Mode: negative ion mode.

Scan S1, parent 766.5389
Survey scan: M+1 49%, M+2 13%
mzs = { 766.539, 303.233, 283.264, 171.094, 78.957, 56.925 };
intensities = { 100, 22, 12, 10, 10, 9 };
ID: Composition C43H77NO8P-; not identified further. RT 14.2 min.

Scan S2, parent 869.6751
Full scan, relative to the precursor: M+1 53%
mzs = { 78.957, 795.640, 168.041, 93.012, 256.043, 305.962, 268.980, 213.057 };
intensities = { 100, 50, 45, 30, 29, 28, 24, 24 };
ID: Composition C49H94N2O8P-; not identified further. RT 14.7 min.

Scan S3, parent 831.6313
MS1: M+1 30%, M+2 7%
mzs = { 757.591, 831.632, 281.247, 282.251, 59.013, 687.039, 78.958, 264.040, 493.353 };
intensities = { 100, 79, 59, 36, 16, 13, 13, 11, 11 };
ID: Composition C46H89NO9P-; not identified further. What was isolated is the M+1 isotope of that ion. RT 14.4 min.

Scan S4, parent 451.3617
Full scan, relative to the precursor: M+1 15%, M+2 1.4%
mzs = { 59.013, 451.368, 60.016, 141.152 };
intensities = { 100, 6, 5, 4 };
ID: Tentative composition C27H48NO4-. What was isolated is the M+1 isotope of that ion. RT 2.6 min.

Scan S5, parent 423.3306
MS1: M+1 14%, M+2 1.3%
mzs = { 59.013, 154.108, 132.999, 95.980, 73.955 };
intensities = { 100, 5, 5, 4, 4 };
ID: Tentative composition C25H44NO4-. What was isolated is the M+1 isotope of that ion. RT 2.1 min.

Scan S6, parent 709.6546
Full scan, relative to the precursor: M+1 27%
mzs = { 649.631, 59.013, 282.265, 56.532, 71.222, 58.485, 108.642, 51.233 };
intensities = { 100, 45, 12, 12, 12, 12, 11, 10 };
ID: Tentative composition C44H86NO5-. What was isolated is the M+1 isotope of that ion. RT 16.6 min.

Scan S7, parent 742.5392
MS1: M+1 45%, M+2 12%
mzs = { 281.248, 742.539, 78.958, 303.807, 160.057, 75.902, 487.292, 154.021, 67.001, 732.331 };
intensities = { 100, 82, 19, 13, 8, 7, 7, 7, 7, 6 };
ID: Tentative composition C41H77NO8P-. RT 14.2 min.

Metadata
Organism: Mus musculus
MS platform: Thermo Q Exactive HF hybrid Orbitrap
Material: Cultured cells
Treatment: DON (6-diazo-5-oxo-L-norleucine)
Sample metadata: chromatography: HILIC; WatersTM CSH-C18 (2.1 x100 mm, 1.7 μm)
Project: Targeting Pancreatic Cancer Metabolic Dependencies through Glutamine Antagonism (Lipidomics mus musculus)
